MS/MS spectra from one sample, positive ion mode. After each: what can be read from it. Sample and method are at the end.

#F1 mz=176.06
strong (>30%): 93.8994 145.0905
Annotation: Likely inorganic or metal-containing ion. A better scan would help confirm this. Estimated probability 0.78. Eluted at 18.7 min.

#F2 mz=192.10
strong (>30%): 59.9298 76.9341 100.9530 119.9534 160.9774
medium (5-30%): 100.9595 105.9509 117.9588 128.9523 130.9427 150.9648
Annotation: Likely inorganic or metal-containing ion. A better scan would help confirm this. Estimated probability 0.78. Eluted at 18.2 min.

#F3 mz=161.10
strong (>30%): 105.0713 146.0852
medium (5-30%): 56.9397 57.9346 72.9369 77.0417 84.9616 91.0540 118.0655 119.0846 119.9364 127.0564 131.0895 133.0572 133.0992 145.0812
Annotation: No confident formula. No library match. Eluted at 18.6 min.

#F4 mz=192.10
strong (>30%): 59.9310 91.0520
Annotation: Likely inorganic or metal-containing ion. A better scan would help confirm this. Estimated probability 0.78. Eluted at 18.7 min.

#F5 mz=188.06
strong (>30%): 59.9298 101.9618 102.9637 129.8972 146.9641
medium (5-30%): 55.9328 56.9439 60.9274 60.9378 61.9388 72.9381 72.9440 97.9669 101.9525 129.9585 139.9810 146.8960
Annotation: Likely inorganic or metal-containing ion. A better scan would help confirm this. Estimated probability 0.78. Eluted at 18.8 min.

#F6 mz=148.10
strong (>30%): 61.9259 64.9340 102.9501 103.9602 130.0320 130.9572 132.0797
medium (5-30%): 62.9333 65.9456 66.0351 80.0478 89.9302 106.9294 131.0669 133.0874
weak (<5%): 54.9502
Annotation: Likely inorganic or metal-containing ion. Estimated probability 0.80. Eluted at 18.5 min.

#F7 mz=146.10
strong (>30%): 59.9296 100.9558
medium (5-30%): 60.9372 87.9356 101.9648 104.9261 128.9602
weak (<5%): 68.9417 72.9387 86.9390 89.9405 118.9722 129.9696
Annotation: Likely inorganic or metal-containing ion. Estimated probability 0.80. Eluted at 18.6 min.

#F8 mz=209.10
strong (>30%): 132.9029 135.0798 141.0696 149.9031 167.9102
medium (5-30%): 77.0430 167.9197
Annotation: Likely inorganic or metal-containing ion. A better scan would help confirm this. Estimated probability 0.78. Eluted at 18.5 min.

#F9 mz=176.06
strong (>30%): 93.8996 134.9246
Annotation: Likely inorganic or metal-containing ion. A better scan would help confirm this. Estimated probability 0.78. Eluted at 18.8 min.

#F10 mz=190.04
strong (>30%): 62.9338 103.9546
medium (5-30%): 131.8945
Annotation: Likely inorganic or metal-containing ion. A better scan would help confirm this. Estimated probability 0.78. Eluted at 18.4 min.

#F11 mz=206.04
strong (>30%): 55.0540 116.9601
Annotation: Likely inorganic or metal-containing ion. A better scan would help confirm this. Estimated probability 0.78. Eluted at 18.7 min.

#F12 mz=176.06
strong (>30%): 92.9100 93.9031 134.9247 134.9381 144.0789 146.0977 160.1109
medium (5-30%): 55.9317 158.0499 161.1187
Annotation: Likely inorganic or metal-containing ion. A better scan would help confirm this. Estimated probability 0.78. Eluted at 18.7 min.

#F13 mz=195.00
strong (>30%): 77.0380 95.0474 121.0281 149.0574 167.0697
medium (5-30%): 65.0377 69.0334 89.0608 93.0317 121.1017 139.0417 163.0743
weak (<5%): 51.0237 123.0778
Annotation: Fragments with one fitting formula: 121.0281 C7H5O2+. No confident formula. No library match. Eluted at 18.5 min.

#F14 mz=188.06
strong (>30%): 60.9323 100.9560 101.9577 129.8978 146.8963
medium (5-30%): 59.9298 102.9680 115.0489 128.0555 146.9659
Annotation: Likely inorganic or metal-containing ion. Estimated probability 0.80. Eluted at 18.4 min.

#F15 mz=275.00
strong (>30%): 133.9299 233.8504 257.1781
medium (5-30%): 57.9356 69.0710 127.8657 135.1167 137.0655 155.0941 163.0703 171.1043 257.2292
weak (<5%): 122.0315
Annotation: Likely inorganic or metal-containing ion. A better scan would help confirm this. Estimated probability 0.78. Eluted at 18.7 min.

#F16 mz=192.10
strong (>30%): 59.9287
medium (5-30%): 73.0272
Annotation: Likely inorganic or metal-containing ion. A better scan would help confirm this. Estimated probability 0.78. Eluted at 18.4 min.

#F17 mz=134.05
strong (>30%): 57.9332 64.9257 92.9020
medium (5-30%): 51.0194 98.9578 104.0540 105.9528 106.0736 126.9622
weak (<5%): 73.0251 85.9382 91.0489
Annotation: Likely inorganic or metal-containing ion. Estimated probability 0.80. Eluted at 18.1 min.

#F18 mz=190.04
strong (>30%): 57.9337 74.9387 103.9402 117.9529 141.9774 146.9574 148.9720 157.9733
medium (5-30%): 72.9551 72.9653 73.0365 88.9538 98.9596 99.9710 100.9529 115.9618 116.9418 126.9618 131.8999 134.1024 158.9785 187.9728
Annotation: Likely inorganic or metal-containing ion. A better scan would help confirm this. Estimated probability 0.78. Eluted at 18.2 min.

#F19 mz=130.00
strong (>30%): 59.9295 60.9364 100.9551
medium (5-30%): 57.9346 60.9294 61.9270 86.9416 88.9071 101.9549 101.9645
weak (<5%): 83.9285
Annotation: Likely inorganic or metal-containing ion. Estimated probability 0.80. Eluted at 18.5 min.

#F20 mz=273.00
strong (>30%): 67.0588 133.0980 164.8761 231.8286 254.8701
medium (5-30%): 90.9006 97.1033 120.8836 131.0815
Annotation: Likely inorganic or metal-containing ion. A better scan would help confirm this. Estimated probability 0.78. Eluted at 18.6 min.

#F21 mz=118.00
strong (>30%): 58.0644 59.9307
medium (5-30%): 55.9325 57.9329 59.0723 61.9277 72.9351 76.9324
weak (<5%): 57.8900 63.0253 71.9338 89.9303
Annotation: Likely inorganic or metal-containing ion. A better scan would help confirm this. Estimated probability 0.78. Eluted at 18.3 min.

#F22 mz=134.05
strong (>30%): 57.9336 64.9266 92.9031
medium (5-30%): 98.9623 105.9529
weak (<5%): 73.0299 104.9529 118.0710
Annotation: Likely inorganic or metal-containing ion. Estimated probability 0.80. Eluted at 18.7 min.

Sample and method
Organism: Mus musculus
Mass spectrometer: ABI Sciex 5600 TripleTOF
Genotype: wild type
Material: serum
Treatment: none (chow diet)
Run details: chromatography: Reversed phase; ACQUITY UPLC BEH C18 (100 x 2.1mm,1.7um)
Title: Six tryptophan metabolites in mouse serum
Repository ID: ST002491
